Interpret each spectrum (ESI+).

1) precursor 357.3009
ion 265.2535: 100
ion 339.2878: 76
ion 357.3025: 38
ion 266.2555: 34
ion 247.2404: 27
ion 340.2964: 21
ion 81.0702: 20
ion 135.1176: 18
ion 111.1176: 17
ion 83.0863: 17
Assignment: The ion is C21H41O4+. This scan alone may not settle the call. Confidence 0.97. Retention time: 9.5 min.
Peak assignments: 81.0702 C6H9+ | 83.0863 C6H11+ | 111.1176 C8H15+ | 135.1176 C10H15+ | 265.2535 C18H33O+ | 357.3025 C21H41O4+ (precursor)

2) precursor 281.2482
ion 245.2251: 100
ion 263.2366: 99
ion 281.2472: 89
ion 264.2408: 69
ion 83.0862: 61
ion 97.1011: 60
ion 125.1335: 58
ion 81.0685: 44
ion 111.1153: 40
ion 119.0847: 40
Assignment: The ion is C18H33O2+. Retention time: 9.6 min.

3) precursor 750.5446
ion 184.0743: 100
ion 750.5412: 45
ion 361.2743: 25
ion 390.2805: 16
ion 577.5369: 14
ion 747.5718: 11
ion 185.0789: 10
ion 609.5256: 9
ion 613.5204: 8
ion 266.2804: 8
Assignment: Ion formula probably C43H77NO7P+. Likely class: Glycerophospholipids. Confidence 0.86. Retention time: 9.6 min.
Peak assignments: 184.0743 C5H15NO4P+ | 361.2743 C23H37O3+ | 390.2805 C27H36NO+ | 577.5369 C41H69O+ | 609.5256 C41H69O3+ | 613.5204 C40H69O4+ | 750.5412 C43H77NO7P+ (precursor)

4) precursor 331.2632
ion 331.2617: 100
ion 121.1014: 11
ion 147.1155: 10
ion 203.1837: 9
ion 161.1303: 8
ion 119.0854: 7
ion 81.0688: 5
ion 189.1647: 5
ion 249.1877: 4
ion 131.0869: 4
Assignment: The ion is C22H35O2+. Retention time: 9.7 min.

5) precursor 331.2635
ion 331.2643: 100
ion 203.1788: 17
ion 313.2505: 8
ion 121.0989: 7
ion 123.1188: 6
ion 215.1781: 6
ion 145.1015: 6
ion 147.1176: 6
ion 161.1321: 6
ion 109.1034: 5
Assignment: The ion is C22H35O2+. Retention time: 9.7 min.

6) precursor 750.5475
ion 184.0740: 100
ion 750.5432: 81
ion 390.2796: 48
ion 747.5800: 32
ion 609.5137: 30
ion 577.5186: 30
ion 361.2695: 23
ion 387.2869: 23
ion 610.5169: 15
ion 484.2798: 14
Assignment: Ion formula probably C43H77NO7P+. This scan alone may not settle the call. Confidence 0.73. Retention time: 9.7 min.
Peak assignments: 184.0740 C5H15NO4P+ | 390.2796 C27H36NO+ | 577.5186 C37H69O4+ | 609.5137 C40H67NO3+• | 750.5432 C43H77NO7P+ (precursor)

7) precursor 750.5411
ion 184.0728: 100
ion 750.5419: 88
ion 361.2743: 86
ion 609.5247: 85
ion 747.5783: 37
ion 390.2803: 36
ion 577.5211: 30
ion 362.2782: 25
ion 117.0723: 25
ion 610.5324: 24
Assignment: Ion formula probably C41H78NNaO7P+. Confidence 0.58. Retention time: 9.8 min.
Peak assignments: 361.2743 C23H37O3+ | 390.2803 C27H36NO+ | 577.5211 C37H69O4+ | 750.5419 C41H78NNaO7P+ (precursor)

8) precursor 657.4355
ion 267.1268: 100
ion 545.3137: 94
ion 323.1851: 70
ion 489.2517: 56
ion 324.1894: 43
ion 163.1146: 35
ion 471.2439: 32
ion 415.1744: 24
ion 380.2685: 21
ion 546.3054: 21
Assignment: The ion is C39H61O8+. This scan alone may not settle the call. Retention time: 9.8 min.

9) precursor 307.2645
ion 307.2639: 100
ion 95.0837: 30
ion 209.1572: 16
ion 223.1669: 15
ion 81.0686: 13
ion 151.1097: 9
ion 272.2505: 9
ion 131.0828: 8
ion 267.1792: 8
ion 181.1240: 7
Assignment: The ion is C20H35O2+. This scan alone may not settle the call. Retention time: 9.9 min.

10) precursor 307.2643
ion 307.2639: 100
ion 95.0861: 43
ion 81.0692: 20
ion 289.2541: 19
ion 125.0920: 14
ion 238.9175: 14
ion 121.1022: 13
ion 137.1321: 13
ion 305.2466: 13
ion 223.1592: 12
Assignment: Ion formula probably C20H35O2+. Retention time: 9.9 min.

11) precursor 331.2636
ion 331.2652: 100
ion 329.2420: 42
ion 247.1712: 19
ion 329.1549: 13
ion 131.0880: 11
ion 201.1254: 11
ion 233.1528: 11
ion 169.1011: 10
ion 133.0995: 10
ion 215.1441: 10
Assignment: C22H35O2+; most likely C22H34O2 as [M+H]+. No structure assigned. Retention time: 9.9 min.

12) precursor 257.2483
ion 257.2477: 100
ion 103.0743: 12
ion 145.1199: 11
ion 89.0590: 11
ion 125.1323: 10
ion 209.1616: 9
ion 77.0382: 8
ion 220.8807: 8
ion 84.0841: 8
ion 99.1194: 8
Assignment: Ion formula probably C16H33O2+. Retention time: 10.0 min.

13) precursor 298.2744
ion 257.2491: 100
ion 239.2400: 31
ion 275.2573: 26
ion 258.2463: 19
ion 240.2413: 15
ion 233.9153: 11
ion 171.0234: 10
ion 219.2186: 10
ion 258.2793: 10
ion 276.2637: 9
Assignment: The ion is C18H36NO2+. Some main peaks are unassigned, so the spectrum may be mixed. Retention time: 10.0 min.

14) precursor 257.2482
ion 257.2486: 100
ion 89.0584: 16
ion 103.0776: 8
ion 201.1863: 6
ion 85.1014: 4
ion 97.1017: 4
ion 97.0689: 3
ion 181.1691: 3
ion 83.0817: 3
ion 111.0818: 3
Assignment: C16H33O2+; most likely C16H32O2 as [M+H]+. No structure assigned. Retention time: 10.0 min.

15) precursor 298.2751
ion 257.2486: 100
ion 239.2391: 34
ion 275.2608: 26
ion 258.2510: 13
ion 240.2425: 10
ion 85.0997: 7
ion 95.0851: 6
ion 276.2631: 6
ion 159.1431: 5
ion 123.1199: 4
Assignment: The ion is C18H36NO2+. This scan alone may not settle the call. Confidence 0.92. Retention time: 10.0 min.
Peak assignments: 95.0851 C7H11+ | 257.2486 C16H33O2+

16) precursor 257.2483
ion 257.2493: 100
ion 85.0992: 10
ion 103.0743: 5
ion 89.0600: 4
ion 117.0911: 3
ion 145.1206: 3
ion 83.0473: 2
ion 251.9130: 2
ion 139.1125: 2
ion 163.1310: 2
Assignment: Ion formula probably C16H33O2+. Retention time: 10.0 min.

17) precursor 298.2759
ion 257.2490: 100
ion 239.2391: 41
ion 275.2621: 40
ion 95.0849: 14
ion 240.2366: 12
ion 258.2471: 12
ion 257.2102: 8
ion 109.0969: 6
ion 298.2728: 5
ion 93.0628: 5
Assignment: The ion is C18H36NO2+. This scan alone may not settle the call. Retention time: 10.1 min.

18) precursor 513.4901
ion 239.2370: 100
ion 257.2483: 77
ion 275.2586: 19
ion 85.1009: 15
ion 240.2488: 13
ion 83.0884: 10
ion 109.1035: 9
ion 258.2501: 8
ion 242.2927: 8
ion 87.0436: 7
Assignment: Ion formula probably C32H65O4+. This scan alone may not settle the call. Confidence 0.84. Retention time: 10.1 min.
Peak assignments: 85.1009 C6H13+ | 87.0436 C4H7O2+ | 239.2370 C16H31O+ | 257.2483 C16H33O2+ | 275.2586 C16H35O3+

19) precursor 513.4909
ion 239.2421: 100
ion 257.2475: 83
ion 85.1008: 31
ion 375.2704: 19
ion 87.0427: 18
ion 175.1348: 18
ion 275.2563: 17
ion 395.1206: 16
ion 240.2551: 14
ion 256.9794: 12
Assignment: Possibly a dimer of the ion at 257.2475. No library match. No confident formula. Small ions: 85.1008 C6H13+. Retention time: 10.1 min.

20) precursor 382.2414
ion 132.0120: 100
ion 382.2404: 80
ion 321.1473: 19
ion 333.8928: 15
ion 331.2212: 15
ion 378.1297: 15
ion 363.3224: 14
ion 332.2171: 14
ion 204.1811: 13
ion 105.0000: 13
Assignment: Ion formula probably C21H36NO3S+. Retention time: 10.1 min.

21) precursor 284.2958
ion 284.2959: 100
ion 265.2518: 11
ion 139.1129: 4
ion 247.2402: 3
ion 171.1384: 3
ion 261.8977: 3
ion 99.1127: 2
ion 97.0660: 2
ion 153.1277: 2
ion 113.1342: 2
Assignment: The ion is C18H38NO+. This scan alone may not settle the call. Retention time: 10.2 min.

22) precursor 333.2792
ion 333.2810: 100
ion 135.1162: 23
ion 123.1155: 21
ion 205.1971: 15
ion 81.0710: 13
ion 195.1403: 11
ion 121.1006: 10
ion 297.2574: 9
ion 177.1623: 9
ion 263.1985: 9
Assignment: The ion is C22H37O2+. Retention time: 10.2 min.

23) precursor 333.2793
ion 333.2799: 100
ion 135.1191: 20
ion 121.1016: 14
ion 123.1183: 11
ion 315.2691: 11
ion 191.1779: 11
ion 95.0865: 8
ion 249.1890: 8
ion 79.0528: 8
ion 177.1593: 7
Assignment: The ion is C22H37O2+. Retention time: 10.2 min.

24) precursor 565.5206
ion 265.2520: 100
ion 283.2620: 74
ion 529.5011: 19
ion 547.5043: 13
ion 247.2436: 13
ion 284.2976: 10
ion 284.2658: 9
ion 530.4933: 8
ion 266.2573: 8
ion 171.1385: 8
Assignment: The ion is C36H69O4+. This scan alone may not settle the call. Retention time: 10.2 min.

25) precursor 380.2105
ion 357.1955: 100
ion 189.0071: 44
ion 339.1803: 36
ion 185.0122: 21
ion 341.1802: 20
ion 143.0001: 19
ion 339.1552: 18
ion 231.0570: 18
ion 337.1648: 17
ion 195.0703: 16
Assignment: Likely metal adduct ion. Confidence 0.67. Retention time: 10.2 min.

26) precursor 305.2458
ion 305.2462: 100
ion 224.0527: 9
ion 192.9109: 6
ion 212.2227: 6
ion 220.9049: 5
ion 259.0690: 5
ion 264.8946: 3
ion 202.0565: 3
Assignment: The ion is C18H34NaO2+. Another ion of the same compound would help confirm this. Retention time: 10.2 min.

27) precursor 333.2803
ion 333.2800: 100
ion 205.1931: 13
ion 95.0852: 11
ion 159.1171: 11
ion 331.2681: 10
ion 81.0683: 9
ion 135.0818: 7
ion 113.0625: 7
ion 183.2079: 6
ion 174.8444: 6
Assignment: The ion is C22H37O2+. This scan alone may not settle the call. Retention time: 10.2 min.

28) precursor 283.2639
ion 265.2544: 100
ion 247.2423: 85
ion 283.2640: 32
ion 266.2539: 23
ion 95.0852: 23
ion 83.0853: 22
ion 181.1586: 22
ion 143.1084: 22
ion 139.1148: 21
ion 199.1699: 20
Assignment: The ion is C18H35O2+. Retention time: 10.2 min.

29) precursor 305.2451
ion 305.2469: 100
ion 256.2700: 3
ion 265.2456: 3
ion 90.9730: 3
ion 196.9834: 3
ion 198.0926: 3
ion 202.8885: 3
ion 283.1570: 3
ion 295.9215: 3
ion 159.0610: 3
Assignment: The ion is C18H34NaO2+. Another ion of the same compound would help confirm this. Retention time: 10.2 min.

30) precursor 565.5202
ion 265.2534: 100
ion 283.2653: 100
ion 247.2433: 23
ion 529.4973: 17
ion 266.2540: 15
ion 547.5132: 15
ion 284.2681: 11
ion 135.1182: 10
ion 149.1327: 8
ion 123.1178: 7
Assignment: The ion is C36H69O4+. This scan alone may not settle the call. Retention time: 10.3 min.

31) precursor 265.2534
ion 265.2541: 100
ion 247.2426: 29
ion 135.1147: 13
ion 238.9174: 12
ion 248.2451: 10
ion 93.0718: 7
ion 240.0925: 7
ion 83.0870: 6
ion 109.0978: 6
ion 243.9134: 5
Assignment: The ion is C18H33O+. Retention time: 10.3 min.

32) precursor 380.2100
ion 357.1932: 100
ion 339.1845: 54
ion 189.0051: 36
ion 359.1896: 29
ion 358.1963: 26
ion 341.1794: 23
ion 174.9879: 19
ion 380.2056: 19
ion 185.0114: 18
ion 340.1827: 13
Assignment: Likely metal adduct ion. Confidence 0.67. Retention time: 10.3 min.

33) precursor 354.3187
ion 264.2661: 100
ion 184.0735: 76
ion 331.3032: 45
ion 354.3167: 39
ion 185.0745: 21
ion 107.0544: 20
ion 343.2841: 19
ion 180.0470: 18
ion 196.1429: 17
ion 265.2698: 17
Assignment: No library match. No confident formula. Retention time: 10.4 min.

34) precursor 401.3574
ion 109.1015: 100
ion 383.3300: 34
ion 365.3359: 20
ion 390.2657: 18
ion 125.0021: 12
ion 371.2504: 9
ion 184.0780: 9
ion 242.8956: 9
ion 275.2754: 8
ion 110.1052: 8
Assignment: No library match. No confident formula. Neutral losses: 2 H2O to 365.3359. Small ions: 109.1015 C8H13+. Retention time: 10.4 min.

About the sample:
Sample origin: Mus musculus
MS platform: maXis
Preparation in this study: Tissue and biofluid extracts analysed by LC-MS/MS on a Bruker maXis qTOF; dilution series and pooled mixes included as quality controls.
Sample: material: fetal intestine; treatment: saline, Streptococcus
Project: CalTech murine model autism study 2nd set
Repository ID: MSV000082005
